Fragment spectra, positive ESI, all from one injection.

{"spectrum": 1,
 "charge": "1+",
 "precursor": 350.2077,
 "msms": {"190.1224": [11, "C12H16NO+ (loss of C6H12N2O3)"], "185.1286": [21, "C9H17N2O2+ (loss of C9H11NO2)"], "166.0861": [15, "C9H12NO2+ (loss of C9H16N2O2)"], "157.1331": [85, "C8H17N2O+ (loss of C10H11NO3)"], "156.1384": [37, "C9H18NO+ (loss of C9H10N2O3)"], "120.0807": [44, "C8H10N+"], "86.0964": [100, "C5H12N+"], "84.0807": [12, "C5H10N+"], "72.0809": [8, "C4H10N+"], "70.0654": [13, "C4H8N+"]}}
Call: C18H28N3O4+; most likely C18H27N3O4 as [M+H]+. No structure assigned. Class: Polypeptides. Estimated probability 0.97. Retention time: 3.1 min.
Candidates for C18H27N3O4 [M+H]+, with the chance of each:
- 0.08 Ala-Ile-Phe, CCC(C)C(NC(=O)C(C)N)C(=O)NC(Cc1ccccc1)C(=O)O
- 0.05 Leu-Ala-Phe, CC(C)CC(N)C(=O)NC(C)C(=O)NC(Cc1ccccc1)C(=O)O
- 0.87 other

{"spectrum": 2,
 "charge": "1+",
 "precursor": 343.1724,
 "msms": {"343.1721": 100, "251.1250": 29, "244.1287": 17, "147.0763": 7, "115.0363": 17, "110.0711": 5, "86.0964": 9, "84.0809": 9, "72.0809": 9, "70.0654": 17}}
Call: Small ions: 147.0763 C5H11N2O3+, 110.0711 C5H8N3+, 86.0964 C5H12N+, 84.0809 C5H10N+, 72.0809 C4H10N+, 70.0654 C4H8N+. Possible markers: 110.0711 (histidine immonium), 86.0964 (leucine or isoleucine immonium), 84.0809 (lysine or pipecolate immonium). Retention time: 3.2 min.

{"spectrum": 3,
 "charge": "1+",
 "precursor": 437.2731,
 "msms": {"437.2723": [100, "C20H38N4NaO5+ (precursor)"], "324.1887": [97, "C14H27N3NaO4+ (loss of C6H11NO)"], "292.2011": [10, "C16H26N3O2+ (loss of C4H12NNaO3)"], "278.1829": [8, "C13H25N3NaO2+ (loss of C7H13NO3)"], "225.1207": [37, "C9H18N2NaO3+"], "204.1017": [17, "C12H14NO2+"], "164.0680": [8, "C7H11NNaO2+"], "147.0439": [14, "C9H7O2+"], "140.0680": [11, "C5H11NNaO2+"], "72.0809": [6, "C4H10N+"]}}
Call: C20H38N4NaO5+; most likely C20H38N4O5 as [M+Na]+. No structure assigned. Class: Polypeptides. This scan alone may not settle the call. Estimated probability 0.90. Retention time: 3.0 min.

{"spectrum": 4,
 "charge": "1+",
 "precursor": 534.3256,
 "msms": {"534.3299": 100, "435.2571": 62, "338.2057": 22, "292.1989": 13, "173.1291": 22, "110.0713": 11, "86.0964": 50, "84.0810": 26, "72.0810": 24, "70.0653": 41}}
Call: Small ions: 110.0713 C5H8N3+, 86.0964 C5H12N+, 84.0810 C5H10N+, 72.0810 C4H10N+, 70.0653 C4H8N+. Possible markers: 110.0713 (histidine immonium), 86.0964 (leucine or isoleucine immonium), 84.0810 (lysine or pipecolate immonium). Retention time: 3.3 min.

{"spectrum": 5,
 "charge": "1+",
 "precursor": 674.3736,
 "msms": {"412.1837": 9, "311.1722": 18, "198.0874": [10, "C8H12N3O3+"], "169.0607": [18, "C7H9N2O3+"], "159.1134": [21, "C7H15N2O2+"], "120.0805": [10, "C8H10N+"], "86.0964": [100, "C5H12N+"], "84.0445": [17, "C4H6NO+"], "72.0810": [43, "C4H10N+"], "70.0655": [26, "C4H8N+"]}}
Call: C29H52N7O11+; most likely C29H51N7O11 as [M+H]+. No structure assigned. Class: Carboxylic acids and derivatives. Estimated probability 0.86. Retention time: 3.2 min.

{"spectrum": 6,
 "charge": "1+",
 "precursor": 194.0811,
 "msms": {"194.0809": [35, "C10H12NO3+ (precursor)"], "175.1122": 14, "150.0912": [69, "C9H12NO+ (loss of CO2)"], "147.1167": 24, "135.0440": [100, "C8H7O2+ (loss of C2H5NO)"], "133.1011": 28, "119.0860": [12, "C9H11+ (loss of CHNO3)"], "106.0651": [15, "C7H8N+ (loss of C3H4O3)"], "105.0698": [13, "C8H9+ (loss of C2H3NO3)"], "58.0656": [24, "C3H8N+ (loss of C7H4O3)"]}}
Call: Ion formula probably C10H12NO3+. Estimated probability 0.54. Retention time: 3.2 min.

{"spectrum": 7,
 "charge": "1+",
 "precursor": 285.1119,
 "msms": {"267.1013": [23, "C17H15O3+ (loss of H2O)"], "249.0911": [15, "C17H13O2+ (loss of 2 H2O)"], "225.0910": [100, "C15H13O2+ (loss of C2H4O2)"], "207.0802": [18, "C15H11O+ (loss of C2H6O3)"], "146.0925": 22, "131.0492": [11, "C9H7O+ (loss of C8H10O3)"], "121.0648": [19, "C8H9O+ (loss of C9H8O3)"], "107.0490": [18, "C7H7O+ (loss of C10H10O3)"], "86.0965": 7, "70.0653": 7}}
Call: C17H17O4+; most likely C17H16O4 as [M+H]+. No structure assigned. Estimated probability 0.72. Retention time: 3.3 min.

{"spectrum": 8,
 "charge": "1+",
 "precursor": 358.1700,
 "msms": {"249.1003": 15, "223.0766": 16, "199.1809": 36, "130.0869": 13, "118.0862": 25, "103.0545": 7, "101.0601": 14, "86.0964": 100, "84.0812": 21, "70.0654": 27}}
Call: Small ions: 118.0862 C5H12NO2+, 103.0545 C8H7+, 101.0601 C5H9O2+, 86.0964 C5H12N+, 84.0812 C5H10N+, 70.0654 C4H8N+. Possible markers: 86.0964 (leucine or isoleucine immonium), 84.0812 (lysine or pipecolate immonium), 70.0654 (proline immonium). Retention time: 3.2 min.

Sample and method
Species: Mus musculus
Instrument: Q Exactive
Sample: treatment: MV; time: necropsy; material: stool; strain: C57BL/6N; method: C18 reverse phase, positive mode, Q Exactive; extract: methanol-water (1:1); sleep: sleep deprivation; latitude and longitude as deposited: 42.06 N, 87.67 W
Project: ONR Primary - Stool
Repository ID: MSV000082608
